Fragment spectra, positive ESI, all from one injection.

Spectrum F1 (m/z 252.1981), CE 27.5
59.050 69 C3H7O+
60.053 18
66.006 56
73.029 17 C3H5O2+
73.066 56 C4H9O+
89.060 90
90.064 26
97.007 17
101.060 100 C5H9O2+
101.097 31 C6H13O+
130.087 28 C6H12NO2+
131.090 32
131.107 17 C7H15O2+
133.086 25
151.097 28
160.097 24
161.100 30
207.159 25
-> Ion formula probably C15H26NO2+. (p = 0.65) The spectrum may be mixed. It comes off at 0.9 min.

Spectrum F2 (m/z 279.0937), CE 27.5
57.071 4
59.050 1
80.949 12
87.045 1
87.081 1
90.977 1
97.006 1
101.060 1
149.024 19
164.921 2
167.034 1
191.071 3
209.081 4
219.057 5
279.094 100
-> The ion is C18H16OP+. The spectrum may be mixed. It comes off at 1.0 min.

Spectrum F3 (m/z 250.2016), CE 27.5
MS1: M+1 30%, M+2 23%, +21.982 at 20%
57.071 9 C4H9+
58.074 5
59.050 41 C3H7O+
60.053 13
70.066 8 C4H8N+
80.949 9
82.946 6
83.086 4 C6H11+
87.045 14 C4H7O2+
97.008 9
101.060 21 C5H9O2+
101.097 14 C6H13O+
102.100 5
114.055 68 C5H8NO2+
132.066 93 C5H10NO3+
160.097 100
164.921 28
187.072 5
-> The ion is C12H28NO4+. This ion alone may not settle the call. (p = 0.91). It comes off at 1.0 min.

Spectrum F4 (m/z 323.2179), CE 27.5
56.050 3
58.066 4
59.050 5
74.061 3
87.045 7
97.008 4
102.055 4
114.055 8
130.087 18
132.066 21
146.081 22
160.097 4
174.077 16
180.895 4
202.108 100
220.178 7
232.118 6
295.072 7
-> Ion formula probably C14H31N2O6+. This ion alone may not settle the call. Much of the strong signal is not assigned to this ion. It comes off at 0.9 min.

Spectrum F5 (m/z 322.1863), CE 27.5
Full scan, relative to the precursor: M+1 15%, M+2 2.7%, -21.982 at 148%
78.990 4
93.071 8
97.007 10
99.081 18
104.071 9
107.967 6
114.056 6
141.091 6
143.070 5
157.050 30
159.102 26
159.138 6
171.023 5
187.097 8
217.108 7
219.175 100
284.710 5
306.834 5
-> Fragments with one fitting formula: 159.138 C9H19O2+, 159.102 C8H15O3+, 141.091 C8H13O2+, 114.056 C5H8NO2+, 104.071 C4H10NO2+, 99.081 C6H11O+, 93.071 C7H9+. Formula: undetermined. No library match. It comes off at 0.9 min.

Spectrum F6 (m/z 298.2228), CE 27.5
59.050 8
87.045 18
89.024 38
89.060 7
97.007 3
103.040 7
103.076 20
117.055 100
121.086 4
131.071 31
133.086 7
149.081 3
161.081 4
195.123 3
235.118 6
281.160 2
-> Fragments with one fitting formula: 89.060 C4H9O2+, 89.024 C3H5O3+, 87.045 C4H7O2+. Formula: undetermined. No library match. The spectrum may be mixed. It comes off at 0.9 min.

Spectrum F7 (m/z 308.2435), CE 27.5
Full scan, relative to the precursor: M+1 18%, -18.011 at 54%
71.086 19 C5H11+
89.060 46 C4H9O2+
93.070 17 C7H9+
97.006 26
97.009 18
99.081 72 C6H11O+
101.060 100 C5H9O2+
114.055 60
128.088 69
132.066 52
140.143 17
147.102 52 C7H15O3+
151.097 32 C6H15O4+
158.062 53
159.102 28 C8H15O3+
160.097 79 C7H14NO3+
164.921 61
204.104 45
-> Ion formula probably C15H34NO5+. (p = 0.56). It comes off at 0.9 min.

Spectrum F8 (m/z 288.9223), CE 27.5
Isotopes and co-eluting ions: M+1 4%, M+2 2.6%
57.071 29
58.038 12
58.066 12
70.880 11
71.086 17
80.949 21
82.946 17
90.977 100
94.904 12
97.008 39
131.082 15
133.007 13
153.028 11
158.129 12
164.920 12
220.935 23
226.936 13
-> Fragments with one fitting formula: 71.086 C5H11+, 58.066 C3H8N+, 57.071 C4H9+. Formula: undetermined. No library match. It comes off at 1.0 min.

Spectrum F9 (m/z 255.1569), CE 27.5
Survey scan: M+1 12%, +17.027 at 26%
69.071 6 C5H9+
81.071 6 C6H9+
82.945 4
88.048 3
95.086 6 C7H11+
97.006 5
97.009 5
97.065 4 C6H9O+
99.045 4 C5H7O2+
109.102 4 C8H13+
116.053 4
121.101 4 C9H13+
123.117 4 C9H15+
140.144 3
181.087 4
195.139 6 C12H19O2+ (loss of H5NaO2)
237.185 6
255.157 100 precursor
-> Ion formula probably C12H24NaO4+. (p = 0.54). It comes off at 0.9 min.

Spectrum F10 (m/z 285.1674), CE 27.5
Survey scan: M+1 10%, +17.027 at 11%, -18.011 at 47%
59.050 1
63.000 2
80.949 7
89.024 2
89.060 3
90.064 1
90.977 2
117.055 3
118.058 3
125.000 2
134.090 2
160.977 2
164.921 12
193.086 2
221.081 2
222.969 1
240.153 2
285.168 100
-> Ion formula probably C13H26NaO5+. This ion alone may not settle the call. It comes off at 0.9 min.

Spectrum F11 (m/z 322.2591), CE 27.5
69.071 36 C5H9+
71.086 17 C5H11+
77.083 14
80.949 22
81.071 18 C6H9+
86.061 15
93.071 22 C7H9+
97.007 33
99.081 100 C6H11O+
131.107 17 C7H15O2+
143.071 16 C7H11O3+
147.102 52 C7H15O3+
157.050 18
159.102 18 C8H15O3+
159.138 27 C9H19O2+
187.097 30
219.175 85 C15H23O+
249.098 14
-> Ion formula probably C16H36NO5+. (p = 0.53) The spectrum may be mixed. It comes off at 1.0 min.

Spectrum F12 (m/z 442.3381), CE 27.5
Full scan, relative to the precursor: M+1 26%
57.034 8 C3H5O+
59.050 100 C3H7O+
83.086 6 C6H11+
90.977 9
97.006 6
99.081 3
101.060 4 C5H9O2+
101.097 27 C6H13O+
115.076 3
117.091 74 C6H13O2+
164.920 3
175.133 18 C9H19O3+
177.149 8 C9H21O3+
206.801 2
220.936 3
233.175 4
306.853 5
425.477 2
-> [M+NH4]+ of C21H44O8, probably PPG (7), CC(O)COC(C)COC(C)COC(C)COC(C)COC(C)COC(C)CO. Likely class: Organooxygen compounds. (p = 0.84). It comes off at 0.9 min.
Structure candidates for C21H44O8 [M+NH4]+, most likely first: PPG (7), CC(O)COC(C)COC(C)COC(C)COC(C)COC(C)COC(C)CO, p=0.84; CC(O)COCC(C)OCC(C)OCC(C)OCC(C)OCC(C)OCC(C)O, p=0.03; none of these, p=0.13

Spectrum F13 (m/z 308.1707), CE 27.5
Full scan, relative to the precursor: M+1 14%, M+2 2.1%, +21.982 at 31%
59.050 5 C3H7O+
70.066 3
89.060 3
97.008 2
99.081 2
101.060 3
114.055 100 C5H8NO2+
117.055 3
132.066 7 C5H10NO3+
151.097 2
160.097 7 C7H14NO3+
164.921 6
232.118 41 C10H18NO5+ (loss of C3H8O2)
-> C13H26NO7+; most likely C13H25NO7 as [M+H]+. No structure assigned. (p = 0.79). It comes off at 1.0 min.

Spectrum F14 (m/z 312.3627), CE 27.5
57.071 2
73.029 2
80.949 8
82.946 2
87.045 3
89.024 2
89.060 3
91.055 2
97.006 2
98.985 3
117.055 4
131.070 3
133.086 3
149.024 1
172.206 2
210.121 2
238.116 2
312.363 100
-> Ion formula probably C21H46N+. The call may need more than this one scan. The spectrum may be mixed. It comes off at 1.0 min.

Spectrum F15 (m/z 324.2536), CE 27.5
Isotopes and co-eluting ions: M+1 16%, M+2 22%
65.951 10
74.097 2
87.045 2
97.006 2
101.060 4 C5H9O2+
106.087 43 C4H12NO2+
115.076 3
149.024 2
202.108 2
203.111 3
219.175 100 C15H23O+
-> Tentatively 4-[[bis(2-hydroxyethyl)amino]methyl]-2,6-ditert-butylphenol, CC(C)(C)c1cc(CN(CCO)CCO)cc(C(C)(C)C)c1O (C19H33NO3, [M+H]+). Likely class: Benzene and substituted derivatives. (p = 0.60). It comes off at 0.9 min.
Structure candidates for C19H33NO3 [M+H]+, most likely first: 4-[[bis(2-hydroxyethyl)amino]methyl]-2,6-ditert-butylphenol, CC(C)(C)c1cc(CN(CCO)CCO)cc(C(C)(C)C)c1O, p=0.60; 2-[[bis(2-hydroxyethyl)amino]methyl]-4,6-ditert-butylphenol, CC(C)(C)c1cc(CN(CCO)CCO)c(O)c(C(C)(C)C)c1, p=0.04; CC(C)(C)CC(C)(C)c1ccc(O)c(CN(CCO)CCO)c1, p=0.04; none of these, p=0.32

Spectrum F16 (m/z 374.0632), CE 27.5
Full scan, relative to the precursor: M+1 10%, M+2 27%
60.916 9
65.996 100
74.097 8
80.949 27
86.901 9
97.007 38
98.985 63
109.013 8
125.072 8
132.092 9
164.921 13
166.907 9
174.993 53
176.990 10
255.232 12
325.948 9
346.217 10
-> Fragments with one fitting formula: 125.072 C6H9N2O+, 74.097 C4H12N+. Formula: undetermined. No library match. It comes off at 1.0 min.

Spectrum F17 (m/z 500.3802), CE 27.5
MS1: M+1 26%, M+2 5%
57.034 10 C3H5O+
59.050 100 C3H7O+
80.949 14
89.061 7 C4H9O2+ (piece *COC(C)CO)
97.006 6
97.008 9
101.060 7 C5H9O2+
101.097 28 C6H13O+
115.076 14 C6H11O2+
117.091 76 C6H13O2+
127.859 5
164.921 6
175.133 18 C9H19O3+
177.149 11 C9H21O3+
196.024 5
332.344 5
342.697 5
461.899 5
-> [M+NH4]+ of C24H50O9, probably PPG (8), CC(O)COC(C)COC(C)COC(C)COC(C)COC(C)COC(C)COC(C)CO. Likely class: Organooxygen compounds. (p = 0.85). It comes off at 1.0 min.
Structure candidates for C24H50O9 [M+NH4]+, most likely first: PPG (8), CC(O)COC(C)COC(C)COC(C)COC(C)COC(C)COC(C)COC(C)CO, p=0.85; none of these, p=0.15

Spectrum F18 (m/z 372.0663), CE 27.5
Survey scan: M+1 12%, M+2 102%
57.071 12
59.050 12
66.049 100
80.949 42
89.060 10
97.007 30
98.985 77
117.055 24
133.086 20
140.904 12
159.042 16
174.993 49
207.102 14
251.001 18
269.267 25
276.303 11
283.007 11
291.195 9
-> Fragments with one fitting formula: 133.086 C6H13O3+, 117.055 C5H9O3+, 89.060 C4H9O2+. Formula: undetermined. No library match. It comes off at 1.0 min.

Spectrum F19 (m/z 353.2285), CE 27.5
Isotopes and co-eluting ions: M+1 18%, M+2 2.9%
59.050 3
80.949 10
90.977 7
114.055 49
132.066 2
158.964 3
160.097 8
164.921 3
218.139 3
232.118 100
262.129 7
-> Ion formula probably C15H33N2O7+. This ion alone may not settle the call. Much of the strong signal is not assigned to this ion. It comes off at 1.0 min.

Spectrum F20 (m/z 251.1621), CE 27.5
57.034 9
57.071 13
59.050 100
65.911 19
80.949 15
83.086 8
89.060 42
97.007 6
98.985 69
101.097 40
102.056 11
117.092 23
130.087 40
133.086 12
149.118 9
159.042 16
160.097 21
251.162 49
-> Fragments with one fitting formula: 160.097 C7H14NO3+, 149.118 C7H17O3+, 133.086 C6H13O3+, 130.087 C6H12NO2+, 117.092 C6H13O2+, 102.056 C4H8NO2+, 101.097 C6H13O+, 89.060 C4H9O2+, 83.086 C6H11+. Formula: undetermined. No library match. The spectrum may be mixed. It comes off at 1.0 min.

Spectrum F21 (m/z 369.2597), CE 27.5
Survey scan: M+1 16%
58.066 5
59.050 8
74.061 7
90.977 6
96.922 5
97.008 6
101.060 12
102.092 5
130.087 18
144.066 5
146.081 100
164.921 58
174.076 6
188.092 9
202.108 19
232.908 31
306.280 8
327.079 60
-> Fragments with one fitting formula: 146.081 C6H12NO3+, 130.087 C6H12NO2+, 101.060 C5H9O2+, 74.061 C3H8NO+, 59.050 C3H7O+. Formula: undetermined. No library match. It comes off at 0.9 min.

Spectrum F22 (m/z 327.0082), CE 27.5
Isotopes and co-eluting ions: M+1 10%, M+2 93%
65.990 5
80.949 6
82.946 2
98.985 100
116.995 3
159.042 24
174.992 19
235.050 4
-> Ion formula probably C9H19Cl3O4P+. It comes off at 1.0 min.

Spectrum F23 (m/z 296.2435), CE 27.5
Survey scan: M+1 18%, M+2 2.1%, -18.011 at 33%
59.050 100 C3H7O+
83.086 15 C6H11+
87.045 43 C4H7O2+
89.060 92 C4H9O2+
90.977 41
97.006 17
101.060 45 C5H9O2+
101.097 29 C6H13O+
103.039 23 C4H7O3+
117.091 72 C6H13O2+
131.071 81 C6H11O3+
132.066 27
133.086 39 C6H13O3+
145.123 35 C8H17O2+
160.097 65 C7H14NO3+
161.100 59
195.123 16 C8H19O5+
251.186 80 C12H27O5+ (loss of C2H7N)
-> Ion formula probably C14H34NO5+. The call may need more than this one scan. (p = 0.82). It comes off at 0.9 min.

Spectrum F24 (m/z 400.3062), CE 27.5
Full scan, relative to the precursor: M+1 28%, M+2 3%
80.949 52
89.024 28 C3H5O3+
89.060 12
96.922 9
97.006 17
97.009 8
107.086 29 C8H11+
117.055 48 C5H9O3+
123.117 100 C9H15+
131.070 16 C6H11O3+
151.112 17 C10H15O+
161.133 11 C12H17+
164.921 24
169.123 40 C10H17O2+
214.180 8
284.850 11
314.911 11
333.658 8
-> Ion formula probably C22H42NO5+. (p = 0.63). It comes off at 1.0 min.

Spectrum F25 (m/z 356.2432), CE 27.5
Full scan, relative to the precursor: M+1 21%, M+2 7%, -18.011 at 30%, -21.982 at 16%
57.071 14 C4H9+
73.029 24 C3H5O2+
80.949 20
87.045 18 C4H7O2+
89.024 17 C3H5O3+
91.058 15
97.008 37
114.056 15 C5H8NO2+
117.055 60 C5H9O3+
131.071 17 C6H11O3+
133.086 22
160.097 25 C7H14NO3+
164.921 14
209.118 26 C12H17O3+
237.113 100
255.123 23 C13H19O5+
293.175 29 C17H25O4+ (loss of C2H9NO)
311.186 28 C17H27O5+ (loss of C2H7N)
-> Ion formula probably C19H34NO5+. (p = 0.66). It comes off at 1.0 min.

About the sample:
Sample origin: Homo sapiens
Mass spectrometer: Thermo Q Exactive Orbitrap
Method: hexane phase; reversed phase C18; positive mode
Extract: hexane phase
Material: Adipocyte spheroids
Time: day 19
Treatment: adipogenic differentiation cocktail
Strain: TERT-hWA
Study: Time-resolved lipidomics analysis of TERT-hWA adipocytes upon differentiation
